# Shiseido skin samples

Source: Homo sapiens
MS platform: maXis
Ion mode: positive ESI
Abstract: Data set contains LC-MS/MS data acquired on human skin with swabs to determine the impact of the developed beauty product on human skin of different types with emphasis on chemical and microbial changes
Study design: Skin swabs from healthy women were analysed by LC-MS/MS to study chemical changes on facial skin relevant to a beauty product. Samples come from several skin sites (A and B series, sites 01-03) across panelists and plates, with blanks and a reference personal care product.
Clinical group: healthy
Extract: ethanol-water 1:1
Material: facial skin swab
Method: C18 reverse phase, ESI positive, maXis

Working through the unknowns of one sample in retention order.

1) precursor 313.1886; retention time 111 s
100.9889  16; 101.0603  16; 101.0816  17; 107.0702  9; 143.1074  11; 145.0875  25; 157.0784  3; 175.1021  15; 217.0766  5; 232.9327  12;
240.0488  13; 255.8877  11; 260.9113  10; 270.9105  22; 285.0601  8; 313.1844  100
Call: Ion formula C13H29O8+; adduct and structure open. A better scan would help confirm this.

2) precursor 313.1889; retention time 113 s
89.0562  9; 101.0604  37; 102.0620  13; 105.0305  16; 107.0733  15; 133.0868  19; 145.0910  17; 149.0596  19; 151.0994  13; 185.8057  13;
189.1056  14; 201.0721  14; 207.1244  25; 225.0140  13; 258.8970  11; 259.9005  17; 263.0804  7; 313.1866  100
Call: Ion formula C13H29O8+; adduct and structure open. A better scan would help confirm this.

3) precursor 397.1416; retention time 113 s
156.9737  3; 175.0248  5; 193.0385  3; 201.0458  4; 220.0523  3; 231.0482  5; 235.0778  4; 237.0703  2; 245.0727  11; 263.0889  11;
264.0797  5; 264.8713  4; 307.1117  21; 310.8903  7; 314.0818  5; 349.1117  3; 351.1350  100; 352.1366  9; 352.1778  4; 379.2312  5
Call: Losses from the precursor: CH2O2 to 351.1350. Candidate ion formulas, none certain: C18H25N2O6S+ (score 0.26, explains 80%).

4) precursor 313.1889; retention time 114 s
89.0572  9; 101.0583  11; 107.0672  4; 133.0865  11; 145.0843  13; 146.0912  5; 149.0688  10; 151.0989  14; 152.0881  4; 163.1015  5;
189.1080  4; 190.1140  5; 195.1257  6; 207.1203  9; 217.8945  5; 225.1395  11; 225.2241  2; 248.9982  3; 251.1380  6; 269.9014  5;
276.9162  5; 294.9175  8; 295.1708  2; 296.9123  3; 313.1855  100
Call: Best ion formula, uncertain: C13H29O8+. A better scan would help confirm this.

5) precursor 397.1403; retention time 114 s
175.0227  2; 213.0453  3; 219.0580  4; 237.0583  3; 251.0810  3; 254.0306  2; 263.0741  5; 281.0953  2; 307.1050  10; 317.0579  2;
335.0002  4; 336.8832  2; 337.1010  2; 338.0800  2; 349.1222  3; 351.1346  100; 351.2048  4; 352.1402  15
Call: Losses from the precursor: CH2O2 to 351.1346. Candidate ion formulas, none certain: C21H21N2O6+ (score 0.76, explains 81%). If right, neutral C21H20N2O6, [M+H]+.

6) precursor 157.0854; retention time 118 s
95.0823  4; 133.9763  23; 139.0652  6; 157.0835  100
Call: Best ion formula, uncertain: C6H14NaO3+. A better scan would help confirm this.

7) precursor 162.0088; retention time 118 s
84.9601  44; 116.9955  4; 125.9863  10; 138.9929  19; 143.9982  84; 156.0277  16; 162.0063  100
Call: Reads as inorganic or metal-containing ion. A better scan would help confirm this. (p = 0.78)

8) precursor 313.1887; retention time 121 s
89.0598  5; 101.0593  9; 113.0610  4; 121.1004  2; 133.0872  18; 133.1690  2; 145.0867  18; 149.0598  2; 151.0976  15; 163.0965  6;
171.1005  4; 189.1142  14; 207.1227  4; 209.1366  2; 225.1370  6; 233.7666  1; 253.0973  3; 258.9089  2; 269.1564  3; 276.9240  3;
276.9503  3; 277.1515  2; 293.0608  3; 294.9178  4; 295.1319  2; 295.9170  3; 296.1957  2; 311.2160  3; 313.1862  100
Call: C13H29O8+; most likely C13H28O8 as [M+H]+. No structure assigned. Likely class: Glycerolipids. A better scan would help confirm this. (p = 0.91).
Possible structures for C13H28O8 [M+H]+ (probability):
  OCCOCCOCCOCC(O)COCCOCCO (in silico), p=9%
  pentaerythritol ethoxylate (3/4 EO/OH), OCCOCC(COCCO)(COCCO)COCCO, p=5%
  OCCOCCOCCOCCOCC(O)COCCO (in silico), p=3%
  none of these, p=83%
Annotated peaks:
  89.0598 C4H9O2+
  101.0593 C5H9O2+
  113.0610 C6H9O2+
  121.1004 C9H13+
  133.0872 C6H13O3+
  145.0867 C7H13O3+
  149.0598 C9H9O2+
  151.0976 C6H15O4+
  163.0965 C7H15O4+
  171.1005 C9H15O3+
  207.1227 C9H19O5+
  209.1366 C9H21O5+
  313.1862 C13H29O8+ precursor

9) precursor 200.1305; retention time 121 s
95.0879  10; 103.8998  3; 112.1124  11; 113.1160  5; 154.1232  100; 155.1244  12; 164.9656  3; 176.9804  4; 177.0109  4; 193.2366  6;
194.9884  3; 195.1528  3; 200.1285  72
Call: C10H18NO3+; most likely C10H17NO3 as [M+H]+. No structure assigned. Likely class: Carboxylic acids and derivatives. A better scan would help confirm this. (p = 0.91).
Possible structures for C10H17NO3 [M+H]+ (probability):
  4-(acetamidomethyl)cyclohexane-1-carboxylic acid, CC(=O)NCC1CCC(C(=O)O)CC1, p=25%
  1-acetamido-4-methylcyclohexane-1-carboxylic acid, CC(=O)NC1(C(=O)O)CCC(C)CC1, p=6%
  2-acetamido-2-cyclohexylacetic acid, CC(=O)NC(C(=O)O)C1CCCCC1, p=5%
  none of these, p=64%
Annotated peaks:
  112.1124 C7H14N+ loss of C3H4O3
  154.1232 C9H16NO+ loss of CH2O2
  200.1285 C10H18NO3+ precursor

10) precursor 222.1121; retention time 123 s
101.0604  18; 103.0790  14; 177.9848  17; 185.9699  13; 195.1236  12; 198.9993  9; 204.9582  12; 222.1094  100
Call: Ion formula C10H17NNaO3+; adduct and structure open. Another ion of the same compound would help confirm this.

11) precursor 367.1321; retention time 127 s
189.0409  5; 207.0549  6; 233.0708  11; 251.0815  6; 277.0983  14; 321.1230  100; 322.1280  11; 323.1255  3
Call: Candidate ion formulas, none certain: C20H19N2O5+ (score 0.33, explains 92%).

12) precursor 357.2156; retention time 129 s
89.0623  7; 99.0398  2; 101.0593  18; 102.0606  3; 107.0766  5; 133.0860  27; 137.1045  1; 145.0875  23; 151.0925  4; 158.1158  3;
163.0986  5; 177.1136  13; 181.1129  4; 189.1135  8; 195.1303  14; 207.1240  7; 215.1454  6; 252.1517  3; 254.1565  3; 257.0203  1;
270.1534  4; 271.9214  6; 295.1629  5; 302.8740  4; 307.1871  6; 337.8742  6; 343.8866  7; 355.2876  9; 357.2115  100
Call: Best ion formula, uncertain: C15H33O9+. A better scan would help confirm this.

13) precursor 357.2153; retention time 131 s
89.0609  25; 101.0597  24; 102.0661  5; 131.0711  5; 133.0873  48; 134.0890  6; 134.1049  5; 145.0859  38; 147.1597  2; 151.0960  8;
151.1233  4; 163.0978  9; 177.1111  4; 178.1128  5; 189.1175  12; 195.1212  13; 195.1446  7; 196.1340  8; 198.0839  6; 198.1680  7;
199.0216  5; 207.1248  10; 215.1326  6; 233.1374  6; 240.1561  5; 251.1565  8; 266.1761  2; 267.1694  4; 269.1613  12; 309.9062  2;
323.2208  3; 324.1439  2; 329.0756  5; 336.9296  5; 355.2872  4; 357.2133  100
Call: Best ion formula, uncertain: C15H33O9+. (p = 0.58).
Possible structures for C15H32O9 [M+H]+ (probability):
  1,3-bis[2-[2-(2-hydroxyethoxy)ethoxy]ethoxy]propan-2-ol, OCCOCCOCCOCC(O)COCCOCCOCCO, p=19%
  OCCOCCOCC(COCCOCCO)OCCOCCO, p=10%
  OCCOCCOCCOCCOCCOCCOCC(O)CO, p=5%
  none of these, p=66%
Annotated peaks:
  89.0609 C4H9O2+
  101.0597 C5H9O2+
  131.0711 C6H11O3+
  133.0873 C6H13O3+
  145.0859 C7H13O3+
  151.0960 C6H15O4+
  163.0978 C7H15O4+
  177.1111 C8H17O4+
  195.1212 C8H19O5+
  207.1248 C9H19O5+
  269.1613 C11H25O7+ loss of C4H8O2
  357.2133 C15H33O9+ precursor

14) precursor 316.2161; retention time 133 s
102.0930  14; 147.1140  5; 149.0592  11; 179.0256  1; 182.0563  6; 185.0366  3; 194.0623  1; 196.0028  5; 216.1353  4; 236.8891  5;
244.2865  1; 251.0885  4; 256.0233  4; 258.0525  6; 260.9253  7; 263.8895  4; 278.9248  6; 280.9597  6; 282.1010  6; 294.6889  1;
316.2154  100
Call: Best ion formula, uncertain: C16H30NO5+. A better scan would help confirm this.

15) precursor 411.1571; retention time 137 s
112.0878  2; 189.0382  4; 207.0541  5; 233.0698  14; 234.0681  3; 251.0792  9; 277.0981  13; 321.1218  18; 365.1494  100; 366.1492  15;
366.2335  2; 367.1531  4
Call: Losses from the precursor: CH2O2 to 365.1494. Candidate ion formulas, none certain: C22H23N2O6+ (score 0.62, explains 81%); C19H27N2O6S+ (score 0.16, explains 82%). If right, neutral C22H22N2O6, [M+H]+. Under C22H23N2O6+: fragment formulas: 365.1494 C21H21N2O4+, 321.1218 C19H17N2O3+, 277.0981 C17H13N2O2+, 233.0698 C15H9N2O+, 207.0541 C13H7N2O+, 189.0382 C7H9O6+.

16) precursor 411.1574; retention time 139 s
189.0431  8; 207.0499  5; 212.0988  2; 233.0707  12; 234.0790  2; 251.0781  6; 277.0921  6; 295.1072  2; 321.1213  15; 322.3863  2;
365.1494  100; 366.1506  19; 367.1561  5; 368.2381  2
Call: Losses from the precursor: CH2O2 to 365.1494. Candidate ion formulas, none certain: C22H23N2O6+ (score 0.54, explains 84%); C19H27N2O6S+ (score 0.17, explains 88%). If right, neutral C22H22N2O6, [M+H]+. Under C22H23N2O6+: peaks explained: 365.1494 C21H21N2O4+, 233.0707 C15H9N2O+.
